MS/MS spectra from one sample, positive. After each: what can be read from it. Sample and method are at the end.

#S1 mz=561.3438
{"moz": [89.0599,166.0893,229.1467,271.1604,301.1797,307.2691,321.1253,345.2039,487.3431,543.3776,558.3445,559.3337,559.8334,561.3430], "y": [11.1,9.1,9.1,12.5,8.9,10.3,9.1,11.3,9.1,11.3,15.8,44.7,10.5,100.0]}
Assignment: Ion formula probably C32H49O8+. This scan alone may not settle the call. tR 5.7 min.

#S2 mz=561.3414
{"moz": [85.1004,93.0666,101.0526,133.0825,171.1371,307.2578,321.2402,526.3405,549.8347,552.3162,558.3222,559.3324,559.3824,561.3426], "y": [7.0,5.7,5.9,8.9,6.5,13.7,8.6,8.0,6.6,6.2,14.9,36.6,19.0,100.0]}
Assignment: Ion formula probably C32H49O8+. This scan alone may not settle the call. tR 5.8 min.

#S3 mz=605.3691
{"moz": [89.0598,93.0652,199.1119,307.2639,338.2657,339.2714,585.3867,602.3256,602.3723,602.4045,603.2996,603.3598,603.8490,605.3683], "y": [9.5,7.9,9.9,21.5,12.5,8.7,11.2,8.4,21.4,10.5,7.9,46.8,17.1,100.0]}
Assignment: Ion formula probably C34H53O9+. This scan alone may not settle the call. tR 5.8 min.

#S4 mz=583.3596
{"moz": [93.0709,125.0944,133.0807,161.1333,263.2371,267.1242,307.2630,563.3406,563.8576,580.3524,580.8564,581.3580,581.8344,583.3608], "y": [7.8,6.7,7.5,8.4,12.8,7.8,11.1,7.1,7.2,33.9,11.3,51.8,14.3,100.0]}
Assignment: Ion formula probably C33H52NaO7+. This scan alone may not settle the call. tR 5.8 min.

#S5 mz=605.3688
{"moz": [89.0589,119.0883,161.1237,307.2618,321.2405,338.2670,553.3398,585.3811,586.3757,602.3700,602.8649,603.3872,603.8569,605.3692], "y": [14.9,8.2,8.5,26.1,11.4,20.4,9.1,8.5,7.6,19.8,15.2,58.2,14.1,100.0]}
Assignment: Ion formula probably C34H53O9+. This scan alone may not settle the call. tR 5.8 min.

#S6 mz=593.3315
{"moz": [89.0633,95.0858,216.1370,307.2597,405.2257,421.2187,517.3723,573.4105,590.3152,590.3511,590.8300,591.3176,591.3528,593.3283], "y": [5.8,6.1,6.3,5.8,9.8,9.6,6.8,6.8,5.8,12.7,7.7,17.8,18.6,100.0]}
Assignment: Ion formula probably C30H50NaO10+. Another ion of the same compound would help confirm this. tR 5.8 min.

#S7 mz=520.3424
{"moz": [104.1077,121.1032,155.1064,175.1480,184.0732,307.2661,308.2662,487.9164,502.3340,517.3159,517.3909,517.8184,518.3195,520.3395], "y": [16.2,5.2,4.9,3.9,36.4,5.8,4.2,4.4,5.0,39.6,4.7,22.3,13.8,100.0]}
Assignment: Low-mass fragments fit 155.1064 C9H15O2+. tR 5.8 min.

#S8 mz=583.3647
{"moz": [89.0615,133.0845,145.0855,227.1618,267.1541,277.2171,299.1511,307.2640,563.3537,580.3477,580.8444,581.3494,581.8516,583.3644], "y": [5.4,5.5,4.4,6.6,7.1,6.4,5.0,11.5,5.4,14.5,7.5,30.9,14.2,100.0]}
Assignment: Low-mass fragments fit 145.0855 C7H13O3+. tR 5.8 min.

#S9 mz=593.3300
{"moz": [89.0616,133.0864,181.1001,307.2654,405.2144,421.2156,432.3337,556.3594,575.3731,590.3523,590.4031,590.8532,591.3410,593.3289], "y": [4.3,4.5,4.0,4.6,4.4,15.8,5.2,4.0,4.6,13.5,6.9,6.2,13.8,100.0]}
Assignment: Ion formula probably C30H50NaO10+. Another ion of the same compound would help confirm this. tR 5.8 min.

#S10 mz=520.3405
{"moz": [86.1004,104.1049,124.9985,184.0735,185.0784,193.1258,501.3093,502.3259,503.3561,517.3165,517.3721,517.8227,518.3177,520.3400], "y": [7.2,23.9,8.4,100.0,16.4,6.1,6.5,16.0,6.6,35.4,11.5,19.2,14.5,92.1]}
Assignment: Likely the lipid LPC 18:2 (C26H50NO7P, [M+H]+). tR 5.9 min.

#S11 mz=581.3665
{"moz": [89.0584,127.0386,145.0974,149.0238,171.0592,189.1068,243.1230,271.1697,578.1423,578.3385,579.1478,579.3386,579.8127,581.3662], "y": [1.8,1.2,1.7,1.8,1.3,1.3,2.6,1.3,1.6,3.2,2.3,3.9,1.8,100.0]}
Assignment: Low-mass fragments fit 145.0974 C6H13N2O2+, 127.0386 C6H7O3+. tR 5.9 min.

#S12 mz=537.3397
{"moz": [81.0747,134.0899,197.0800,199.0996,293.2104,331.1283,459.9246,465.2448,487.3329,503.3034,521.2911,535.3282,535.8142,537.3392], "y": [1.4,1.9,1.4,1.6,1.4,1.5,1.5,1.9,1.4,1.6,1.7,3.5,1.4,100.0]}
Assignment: Ion formula probably C28H50NaO8+. tR 5.9 min.

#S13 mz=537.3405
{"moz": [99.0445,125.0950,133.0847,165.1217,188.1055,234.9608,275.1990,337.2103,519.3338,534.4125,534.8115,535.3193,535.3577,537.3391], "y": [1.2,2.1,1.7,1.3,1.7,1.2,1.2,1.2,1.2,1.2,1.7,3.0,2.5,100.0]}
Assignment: Ion formula probably C30H49O8+. This scan alone may not settle the call. tR 5.9 min.

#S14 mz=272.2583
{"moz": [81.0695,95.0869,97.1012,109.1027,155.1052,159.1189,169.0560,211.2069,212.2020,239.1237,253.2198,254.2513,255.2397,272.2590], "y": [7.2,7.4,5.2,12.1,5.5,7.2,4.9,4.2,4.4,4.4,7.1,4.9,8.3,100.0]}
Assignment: Ion formula probably C16H34NO2+. tR 5.9 min.

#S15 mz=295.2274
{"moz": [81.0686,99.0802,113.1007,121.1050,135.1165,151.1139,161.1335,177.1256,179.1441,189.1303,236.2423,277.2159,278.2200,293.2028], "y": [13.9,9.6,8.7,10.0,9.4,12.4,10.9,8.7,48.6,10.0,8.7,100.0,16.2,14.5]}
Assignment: Tentatively the lipid FA 18:3;O (C18H30O3, [M+H]+). tR 5.9 min.

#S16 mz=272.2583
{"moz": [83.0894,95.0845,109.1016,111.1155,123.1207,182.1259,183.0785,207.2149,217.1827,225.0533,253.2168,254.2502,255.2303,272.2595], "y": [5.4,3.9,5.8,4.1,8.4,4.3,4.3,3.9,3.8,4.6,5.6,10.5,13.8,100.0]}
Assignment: Ion formula C16H34NO2+; adduct and structure open. tR 5.9 min.

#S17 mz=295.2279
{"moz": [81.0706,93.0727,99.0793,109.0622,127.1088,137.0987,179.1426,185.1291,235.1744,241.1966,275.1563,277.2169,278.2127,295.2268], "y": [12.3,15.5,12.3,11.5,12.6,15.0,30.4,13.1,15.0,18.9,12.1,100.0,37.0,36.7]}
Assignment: Ion formula C18H31O3+; adduct and structure open. This scan alone may not settle the call. tR 5.9 min.

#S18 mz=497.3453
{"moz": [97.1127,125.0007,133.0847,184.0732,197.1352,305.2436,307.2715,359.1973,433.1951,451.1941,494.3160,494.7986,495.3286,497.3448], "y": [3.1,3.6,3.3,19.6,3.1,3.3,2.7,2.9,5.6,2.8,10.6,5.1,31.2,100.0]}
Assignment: No annotation. tR 5.9 min.

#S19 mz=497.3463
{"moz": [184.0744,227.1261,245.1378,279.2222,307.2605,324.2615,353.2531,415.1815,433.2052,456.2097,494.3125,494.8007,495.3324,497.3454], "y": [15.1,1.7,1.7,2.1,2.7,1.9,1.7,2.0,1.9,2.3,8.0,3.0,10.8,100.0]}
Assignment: Not annotated. tR 6.0 min.

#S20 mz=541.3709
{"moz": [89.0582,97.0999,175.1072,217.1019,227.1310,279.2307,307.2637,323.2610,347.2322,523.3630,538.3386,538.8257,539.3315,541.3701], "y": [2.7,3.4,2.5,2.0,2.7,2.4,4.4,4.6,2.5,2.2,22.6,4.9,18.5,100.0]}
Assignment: Ion formula probably C28H54NaO8+. The call may need more than this one scan. tR 6.0 min.

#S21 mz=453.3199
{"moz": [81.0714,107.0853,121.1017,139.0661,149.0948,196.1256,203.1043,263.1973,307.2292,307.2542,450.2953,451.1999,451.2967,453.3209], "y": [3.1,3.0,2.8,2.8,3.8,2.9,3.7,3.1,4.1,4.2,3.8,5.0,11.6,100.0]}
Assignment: Ion formula probably C24H46NaO6+. This scan alone may not settle the call. tR 6.0 min.

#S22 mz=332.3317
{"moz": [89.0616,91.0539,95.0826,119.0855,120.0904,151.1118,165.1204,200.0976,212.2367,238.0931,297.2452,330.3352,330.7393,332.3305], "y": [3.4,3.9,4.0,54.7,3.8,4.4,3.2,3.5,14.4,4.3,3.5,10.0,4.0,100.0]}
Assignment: Ion formula probably C23H42N+. Confidence 0.71. tR 6.0 min.
Assigned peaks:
m/z 332.3305 precursor
m/z 212.2367 C14H30N+
m/z 119.0855 C9H11+
m/z 91.0539 C7H7+

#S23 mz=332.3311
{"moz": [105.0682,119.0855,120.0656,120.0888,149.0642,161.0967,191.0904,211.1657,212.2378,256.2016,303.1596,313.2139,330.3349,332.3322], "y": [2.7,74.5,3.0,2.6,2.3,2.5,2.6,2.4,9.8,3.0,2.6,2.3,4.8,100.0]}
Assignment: Ion formula probably C23H42N+. This scan alone may not settle the call. Confidence 0.70. tR 6.0 min.
Assigned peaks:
m/z 332.3322 precursor
m/z 212.2378 C14H30N+
m/z 119.0855 C9H11+

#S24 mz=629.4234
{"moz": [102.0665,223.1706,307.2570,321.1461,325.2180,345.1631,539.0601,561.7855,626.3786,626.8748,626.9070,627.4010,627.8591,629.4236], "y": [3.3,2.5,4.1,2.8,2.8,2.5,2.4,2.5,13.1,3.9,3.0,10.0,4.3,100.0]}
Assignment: Low-mass fragments fit 102.0665 C3H8N3O+. tR 6.0 min.

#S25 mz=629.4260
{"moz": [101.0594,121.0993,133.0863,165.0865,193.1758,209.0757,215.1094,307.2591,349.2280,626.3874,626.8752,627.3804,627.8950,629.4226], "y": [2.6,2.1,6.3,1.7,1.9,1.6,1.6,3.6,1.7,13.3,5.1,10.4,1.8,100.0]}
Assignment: Low-mass fragments fit 133.0863 C6H13O3+, 101.0594 C5H9O2+. tR 6.0 min.

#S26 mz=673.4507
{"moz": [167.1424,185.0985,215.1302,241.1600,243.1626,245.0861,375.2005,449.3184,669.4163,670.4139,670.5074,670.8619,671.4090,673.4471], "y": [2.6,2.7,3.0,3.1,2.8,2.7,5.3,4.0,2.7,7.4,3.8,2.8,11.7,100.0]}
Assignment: Not annotated. tR 6.0 min.

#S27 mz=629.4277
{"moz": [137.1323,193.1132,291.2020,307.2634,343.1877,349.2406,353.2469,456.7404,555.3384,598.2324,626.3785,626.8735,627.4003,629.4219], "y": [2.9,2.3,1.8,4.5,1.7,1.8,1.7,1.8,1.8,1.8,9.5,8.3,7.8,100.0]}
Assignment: Low-mass fragments fit 137.1323 C10H17+. tR 6.0 min.

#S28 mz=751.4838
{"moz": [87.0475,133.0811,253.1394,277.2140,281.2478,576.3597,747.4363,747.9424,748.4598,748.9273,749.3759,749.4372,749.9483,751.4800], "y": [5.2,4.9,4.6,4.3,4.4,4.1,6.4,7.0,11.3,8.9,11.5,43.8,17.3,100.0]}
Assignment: Ion formula probably C36H72NaO14+. This scan alone may not settle the call. tR 6.1 min.

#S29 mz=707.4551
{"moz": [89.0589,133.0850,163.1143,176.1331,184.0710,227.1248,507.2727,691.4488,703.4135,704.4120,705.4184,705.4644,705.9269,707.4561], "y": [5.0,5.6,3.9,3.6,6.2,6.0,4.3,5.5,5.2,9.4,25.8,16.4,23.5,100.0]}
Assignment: Ion formula probably C34H68NaO13+. This scan alone may not settle the call. tR 6.1 min.
